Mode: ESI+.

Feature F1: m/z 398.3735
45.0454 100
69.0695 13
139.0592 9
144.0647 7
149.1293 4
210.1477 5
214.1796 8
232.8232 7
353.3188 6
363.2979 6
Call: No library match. Formula candidates: C23H48N3O2+ (score 0.37, explains 52%). By mass alone: 144.0647 C6H10NO3+, 69.0695 C5H9+. It comes off at 47.9 min.

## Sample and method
Source: Homo sapiens
MS platform: 6545 Q-TOF LC/MS
Run details: dose: 8 uL injection
Title: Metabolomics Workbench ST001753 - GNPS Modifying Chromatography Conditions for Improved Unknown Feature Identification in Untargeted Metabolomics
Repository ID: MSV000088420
